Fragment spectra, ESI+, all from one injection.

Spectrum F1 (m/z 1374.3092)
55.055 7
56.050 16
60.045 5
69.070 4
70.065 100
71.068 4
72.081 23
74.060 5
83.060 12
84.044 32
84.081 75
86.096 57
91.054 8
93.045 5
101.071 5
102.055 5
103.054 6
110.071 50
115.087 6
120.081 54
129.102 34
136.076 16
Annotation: Low-mass fragments fit 129.102 C6H13N2O+, 120.081 C8H10N+, 110.071 C5H8N3+, 86.096 C5H12N+, 84.081 C5H10N+, 84.044 C4H6NO+, 72.081 C4H10N+, 70.065 C4H8N+. Possible markers: 120.081 (phenylalanine immonium), 110.071 (histidine immonium), 86.096 (leucine or isoleucine immonium). Formula: undetermined. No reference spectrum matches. It comes off at 5.5 min.

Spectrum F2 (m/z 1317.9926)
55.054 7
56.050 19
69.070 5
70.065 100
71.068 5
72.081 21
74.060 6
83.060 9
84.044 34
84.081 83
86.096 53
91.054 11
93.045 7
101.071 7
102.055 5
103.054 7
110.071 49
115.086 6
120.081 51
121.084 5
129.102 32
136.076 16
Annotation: Low-mass fragments fit 129.102 C6H13N2O+, 120.081 C8H10N+, 110.071 C5H8N3+, 86.096 C5H12N+, 84.081 C5H10N+, 84.044 C4H6NO+, 72.081 C4H10N+, 70.065 C4H8N+. Possible markers: 120.081 (phenylalanine immonium), 110.071 (histidine immonium), 86.096 (leucine or isoleucine immonium). Formula: undetermined. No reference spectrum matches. It comes off at 5.6 min.

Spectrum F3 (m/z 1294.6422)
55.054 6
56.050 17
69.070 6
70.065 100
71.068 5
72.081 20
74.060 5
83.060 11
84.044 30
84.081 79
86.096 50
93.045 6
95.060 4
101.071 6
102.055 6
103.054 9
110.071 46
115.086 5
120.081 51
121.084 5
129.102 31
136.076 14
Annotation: Low-mass fragments fit 129.102 C6H13N2O+, 120.081 C8H10N+, 110.071 C5H8N3+, 86.096 C5H12N+, 84.081 C5H10N+, 84.044 C4H6NO+, 72.081 C4H10N+, 70.065 C4H8N+. Possible markers: 120.081 (phenylalanine immonium), 110.071 (histidine immonium), 86.096 (leucine or isoleucine immonium). Formula: undetermined. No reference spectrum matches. It comes off at 5.5 min.

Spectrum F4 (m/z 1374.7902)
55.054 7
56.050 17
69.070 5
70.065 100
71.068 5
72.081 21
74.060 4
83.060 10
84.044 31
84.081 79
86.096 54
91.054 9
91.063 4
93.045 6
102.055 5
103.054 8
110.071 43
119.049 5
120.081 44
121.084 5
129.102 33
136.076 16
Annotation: Low-mass fragments fit 129.102 C6H13N2O+, 120.081 C8H10N+, 110.071 C5H8N3+, 86.096 C5H12N+, 84.081 C5H10N+, 84.044 C4H6NO+, 72.081 C4H10N+, 70.065 C4H8N+. Possible markers: 120.081 (phenylalanine immonium), 110.071 (histidine immonium), 86.096 (leucine or isoleucine immonium). Formula: undetermined. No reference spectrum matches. It comes off at 5.5 min.

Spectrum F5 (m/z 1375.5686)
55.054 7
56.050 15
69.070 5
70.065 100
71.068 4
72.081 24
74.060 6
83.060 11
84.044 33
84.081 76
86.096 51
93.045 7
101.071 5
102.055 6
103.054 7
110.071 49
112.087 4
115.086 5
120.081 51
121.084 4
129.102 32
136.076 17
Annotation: Low-mass fragments fit 129.102 C6H13N2O+, 120.081 C8H10N+, 110.071 C5H8N3+, 86.096 C5H12N+, 84.081 C5H10N+, 84.044 C4H6NO+, 72.081 C4H10N+, 70.065 C4H8N+. Possible markers: 120.081 (phenylalanine immonium), 110.071 (histidine immonium), 86.096 (leucine or isoleucine immonium). Formula: undetermined. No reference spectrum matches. It comes off at 5.5 min.

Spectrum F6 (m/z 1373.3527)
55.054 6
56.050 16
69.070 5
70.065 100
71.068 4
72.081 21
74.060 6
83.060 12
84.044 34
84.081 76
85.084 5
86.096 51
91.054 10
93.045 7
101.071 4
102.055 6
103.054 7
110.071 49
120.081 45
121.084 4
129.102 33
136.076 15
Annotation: Low-mass fragments fit 129.102 C6H13N2O+, 120.081 C8H10N+, 110.071 C5H8N3+, 86.096 C5H12N+, 84.081 C5H10N+, 84.044 C4H6NO+, 72.081 C4H10N+, 70.065 C4H8N+. Possible markers: 120.081 (phenylalanine immonium), 110.071 (histidine immonium), 86.096 (leucine or isoleucine immonium). Formula: undetermined. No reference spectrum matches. It comes off at 5.5 min.

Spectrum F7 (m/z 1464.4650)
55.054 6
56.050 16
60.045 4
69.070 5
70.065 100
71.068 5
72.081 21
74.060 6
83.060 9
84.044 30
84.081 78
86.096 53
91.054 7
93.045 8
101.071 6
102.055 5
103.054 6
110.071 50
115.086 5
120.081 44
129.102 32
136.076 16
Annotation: Low-mass fragments fit 129.102 C6H13N2O+, 120.081 C8H10N+, 110.071 C5H8N3+, 86.096 C5H12N+, 84.081 C5H10N+, 84.044 C4H6NO+, 72.081 C4H10N+, 70.065 C4H8N+. Possible markers: 120.081 (phenylalanine immonium), 110.071 (histidine immonium), 86.096 (leucine or isoleucine immonium). Formula: undetermined. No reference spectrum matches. It comes off at 5.6 min.

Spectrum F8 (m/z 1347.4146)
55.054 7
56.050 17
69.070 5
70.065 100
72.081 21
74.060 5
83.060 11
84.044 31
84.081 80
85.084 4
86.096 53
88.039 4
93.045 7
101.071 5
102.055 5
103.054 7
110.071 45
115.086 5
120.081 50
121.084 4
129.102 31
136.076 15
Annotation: Low-mass fragments fit 129.102 C6H13N2O+, 120.081 C8H10N+, 110.071 C5H8N3+, 86.096 C5H12N+, 84.081 C5H10N+, 84.044 C4H6NO+, 72.081 C4H10N+, 70.065 C4H8N+. Possible markers: 120.081 (phenylalanine immonium), 110.071 (histidine immonium), 86.096 (leucine or isoleucine immonium). Formula: undetermined. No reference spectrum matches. It comes off at 5.6 min.

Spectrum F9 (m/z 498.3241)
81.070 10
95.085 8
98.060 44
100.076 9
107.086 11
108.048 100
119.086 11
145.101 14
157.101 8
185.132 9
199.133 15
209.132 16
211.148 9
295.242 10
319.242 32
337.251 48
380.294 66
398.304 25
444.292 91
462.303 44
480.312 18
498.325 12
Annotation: Neutral losses: H2O to 480.312, 2 H2O to 462.303, 3 H2O to 444.292. [M+H]+ of C27H47NO5S; best candidate, uncertain: CC(CCC(=O)NCCS(C)=O)C1CCC2C3C(O)CC4CC(O)CCC4(C)C3CC(O)C12C. (p = 0.59). It comes off at 5.6 min.
Chance of each structure for C27H47NO5S [M+H]+: CC(CCC(=O)NCCS(C)=O)C1CCC2C3C(O)CC4CC(O)CCC4(C)C3CC(O)C12C 59%; other 41%

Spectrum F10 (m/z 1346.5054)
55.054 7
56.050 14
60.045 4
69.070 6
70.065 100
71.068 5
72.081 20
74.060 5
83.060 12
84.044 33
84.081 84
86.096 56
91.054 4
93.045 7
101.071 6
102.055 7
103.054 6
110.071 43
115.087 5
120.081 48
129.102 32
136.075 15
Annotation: Low-mass fragments fit 129.102 C6H13N2O+, 120.081 C8H10N+, 110.071 C5H8N3+, 86.096 C5H12N+, 84.081 C5H10N+, 84.044 C4H6NO+, 72.081 C4H10N+, 70.065 C4H8N+. Possible markers: 120.081 (phenylalanine immonium), 110.071 (histidine immonium), 86.096 (leucine or isoleucine immonium). Formula: undetermined. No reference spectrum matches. It comes off at 5.5 min.

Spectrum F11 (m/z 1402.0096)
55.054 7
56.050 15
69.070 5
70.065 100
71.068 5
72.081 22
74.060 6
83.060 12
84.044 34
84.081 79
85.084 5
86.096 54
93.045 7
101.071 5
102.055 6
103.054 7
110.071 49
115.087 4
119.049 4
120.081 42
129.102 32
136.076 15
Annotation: Low-mass fragments fit 129.102 C6H13N2O+, 120.081 C8H10N+, 110.071 C5H8N3+, 86.096 C5H12N+, 84.081 C5H10N+, 84.044 C4H6NO+, 72.081 C4H10N+, 70.065 C4H8N+. Possible markers: 120.081 (phenylalanine immonium), 110.071 (histidine immonium), 86.096 (leucine or isoleucine immonium). Formula: undetermined. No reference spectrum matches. It comes off at 5.5 min.

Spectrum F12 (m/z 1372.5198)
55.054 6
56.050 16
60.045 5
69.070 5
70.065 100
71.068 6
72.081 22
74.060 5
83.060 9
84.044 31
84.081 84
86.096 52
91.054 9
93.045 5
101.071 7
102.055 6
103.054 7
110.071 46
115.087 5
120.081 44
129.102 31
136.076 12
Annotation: Low-mass fragments fit 129.102 C6H13N2O+, 120.081 C8H10N+, 110.071 C5H8N3+, 86.096 C5H12N+, 84.081 C5H10N+, 84.044 C4H6NO+, 72.081 C4H10N+, 70.065 C4H8N+. Possible markers: 120.081 (phenylalanine immonium), 110.071 (histidine immonium), 86.096 (leucine or isoleucine immonium). Formula: undetermined. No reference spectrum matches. It comes off at 5.6 min.

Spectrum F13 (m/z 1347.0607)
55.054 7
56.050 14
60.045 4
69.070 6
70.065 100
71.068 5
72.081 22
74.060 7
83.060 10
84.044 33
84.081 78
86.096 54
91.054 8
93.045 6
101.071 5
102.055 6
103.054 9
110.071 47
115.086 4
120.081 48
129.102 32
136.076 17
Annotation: Low-mass fragments fit 129.102 C6H13N2O+, 120.081 C8H10N+, 110.071 C5H8N3+, 86.096 C5H12N+, 84.081 C5H10N+, 84.044 C4H6NO+, 72.081 C4H10N+, 70.065 C4H8N+. Possible markers: 120.081 (phenylalanine immonium), 110.071 (histidine immonium), 86.096 (leucine or isoleucine immonium). Formula: undetermined. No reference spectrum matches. It comes off at 5.6 min.

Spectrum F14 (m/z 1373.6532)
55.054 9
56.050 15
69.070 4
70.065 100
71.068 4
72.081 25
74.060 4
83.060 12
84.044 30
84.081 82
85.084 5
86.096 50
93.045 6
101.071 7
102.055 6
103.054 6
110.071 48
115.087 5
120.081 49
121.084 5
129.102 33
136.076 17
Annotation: Low-mass fragments fit 129.102 C6H13N2O+, 120.081 C8H10N+, 110.071 C5H8N3+, 86.096 C5H12N+, 84.081 C5H10N+, 84.044 C4H6NO+, 72.081 C4H10N+, 70.065 C4H8N+. Possible markers: 120.081 (phenylalanine immonium), 110.071 (histidine immonium), 86.096 (leucine or isoleucine immonium). Formula: undetermined. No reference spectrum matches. It comes off at 5.5 min.

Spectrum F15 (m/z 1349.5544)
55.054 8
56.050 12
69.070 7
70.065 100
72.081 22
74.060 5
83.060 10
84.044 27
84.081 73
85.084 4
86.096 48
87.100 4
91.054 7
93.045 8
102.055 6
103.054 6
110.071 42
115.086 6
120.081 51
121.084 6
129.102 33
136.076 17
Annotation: Low-mass fragments fit 129.102 C6H13N2O+, 120.081 C8H10N+, 110.071 C5H8N3+, 86.096 C5H12N+, 84.081 C5H10N+, 84.044 C4H6NO+, 72.081 C4H10N+, 70.065 C4H8N+. Possible markers: 120.081 (phenylalanine immonium), 110.071 (histidine immonium), 86.096 (leucine or isoleucine immonium). Formula: undetermined. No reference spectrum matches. It comes off at 5.5 min.

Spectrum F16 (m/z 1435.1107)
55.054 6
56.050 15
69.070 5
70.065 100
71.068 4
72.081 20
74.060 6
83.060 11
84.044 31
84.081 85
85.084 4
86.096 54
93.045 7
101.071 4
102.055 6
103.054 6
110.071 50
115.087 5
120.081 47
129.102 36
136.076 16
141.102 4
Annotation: Low-mass fragments fit 129.102 C6H13N2O+, 120.081 C8H10N+, 110.071 C5H8N3+, 86.096 C5H12N+, 84.081 C5H10N+, 84.044 C4H6NO+, 72.081 C4H10N+, 70.065 C4H8N+. Possible markers: 120.081 (phenylalanine immonium), 110.071 (histidine immonium), 86.096 (leucine or isoleucine immonium). Formula: undetermined. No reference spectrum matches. It comes off at 5.6 min.

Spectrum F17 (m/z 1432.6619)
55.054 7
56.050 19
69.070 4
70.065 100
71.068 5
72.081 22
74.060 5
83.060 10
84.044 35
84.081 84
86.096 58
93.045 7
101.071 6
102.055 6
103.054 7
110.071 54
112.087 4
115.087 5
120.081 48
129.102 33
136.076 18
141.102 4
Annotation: Low-mass fragments fit 129.102 C6H13N2O+, 120.081 C8H10N+, 110.071 C5H8N3+, 86.096 C5H12N+, 84.081 C5H10N+, 84.044 C4H6NO+, 72.081 C4H10N+, 70.065 C4H8N+. Possible markers: 120.081 (phenylalanine immonium), 110.071 (histidine immonium), 86.096 (leucine or isoleucine immonium). Formula: undetermined. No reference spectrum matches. It comes off at 5.6 min.

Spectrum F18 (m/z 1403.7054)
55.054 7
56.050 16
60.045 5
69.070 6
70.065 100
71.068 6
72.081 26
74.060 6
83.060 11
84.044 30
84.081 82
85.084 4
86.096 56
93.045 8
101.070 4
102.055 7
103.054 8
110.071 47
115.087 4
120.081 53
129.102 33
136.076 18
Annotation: Low-mass fragments fit 129.102 C6H13N2O+, 120.081 C8H10N+, 110.071 C5H8N3+, 86.096 C5H12N+, 84.081 C5H10N+, 84.044 C4H6NO+, 72.081 C4H10N+, 70.065 C4H8N+. Possible markers: 120.081 (phenylalanine immonium), 110.071 (histidine immonium), 86.096 (leucine or isoleucine immonium). Formula: undetermined. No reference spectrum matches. It comes off at 5.6 min.

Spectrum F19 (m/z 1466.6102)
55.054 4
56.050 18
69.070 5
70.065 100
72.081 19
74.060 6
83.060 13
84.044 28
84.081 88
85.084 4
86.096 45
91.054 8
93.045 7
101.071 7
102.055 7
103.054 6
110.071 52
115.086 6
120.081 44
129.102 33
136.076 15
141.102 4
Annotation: Low-mass fragments fit 129.102 C6H13N2O+, 120.081 C8H10N+, 110.071 C5H8N3+, 86.096 C5H12N+, 84.081 C5H10N+, 84.044 C4H6NO+, 72.081 C4H10N+, 70.065 C4H8N+. Possible markers: 120.081 (phenylalanine immonium), 110.071 (histidine immonium), 86.096 (leucine or isoleucine immonium). Formula: undetermined. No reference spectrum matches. It comes off at 5.6 min.

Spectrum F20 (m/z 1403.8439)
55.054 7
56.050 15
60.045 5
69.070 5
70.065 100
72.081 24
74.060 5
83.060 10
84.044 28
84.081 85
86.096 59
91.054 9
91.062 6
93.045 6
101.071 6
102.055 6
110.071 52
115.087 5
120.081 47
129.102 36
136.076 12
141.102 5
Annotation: Low-mass fragments fit 129.102 C6H13N2O+, 120.081 C8H10N+, 110.071 C5H8N3+, 86.096 C5H12N+, 84.081 C5H10N+, 84.044 C4H6NO+, 72.081 C4H10N+, 70.065 C4H8N+. Possible markers: 120.081 (phenylalanine immonium), 110.071 (histidine immonium), 86.096 (leucine or isoleucine immonium). Formula: undetermined. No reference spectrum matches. It comes off at 5.5 min.

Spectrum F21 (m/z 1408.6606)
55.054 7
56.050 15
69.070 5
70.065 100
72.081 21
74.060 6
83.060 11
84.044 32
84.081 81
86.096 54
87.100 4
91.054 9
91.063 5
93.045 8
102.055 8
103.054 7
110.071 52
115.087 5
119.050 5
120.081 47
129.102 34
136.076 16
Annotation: Low-mass fragments fit 129.102 C6H13N2O+, 120.081 C8H10N+, 110.071 C5H8N3+, 86.096 C5H12N+, 84.081 C5H10N+, 84.044 C4H6NO+, 72.081 C4H10N+, 70.065 C4H8N+. Possible markers: 120.081 (phenylalanine immonium), 110.071 (histidine immonium), 86.096 (leucine or isoleucine immonium). Formula: undetermined. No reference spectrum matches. It comes off at 5.5 min.

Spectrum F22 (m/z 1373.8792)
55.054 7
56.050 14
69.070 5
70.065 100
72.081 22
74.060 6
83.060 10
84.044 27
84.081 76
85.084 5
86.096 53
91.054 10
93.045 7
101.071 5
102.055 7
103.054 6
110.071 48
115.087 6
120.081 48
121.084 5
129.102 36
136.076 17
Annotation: Low-mass fragments fit 129.102 C6H13N2O+, 120.081 C8H10N+, 110.071 C5H8N3+, 86.096 C5H12N+, 84.081 C5H10N+, 84.044 C4H6NO+, 72.081 C4H10N+, 70.065 C4H8N+. Possible markers: 120.081 (phenylalanine immonium), 110.071 (histidine immonium), 86.096 (leucine or isoleucine immonium). Formula: undetermined. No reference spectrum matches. It comes off at 5.6 min.

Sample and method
Source: Mus musculus
Acquired on: Q Exactive
Preparation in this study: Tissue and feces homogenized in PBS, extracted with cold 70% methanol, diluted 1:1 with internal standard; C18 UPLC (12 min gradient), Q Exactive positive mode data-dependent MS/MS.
Material: blood serum
Extract: 70% methanol
Dataset: BAAT knockout mouse metabolome
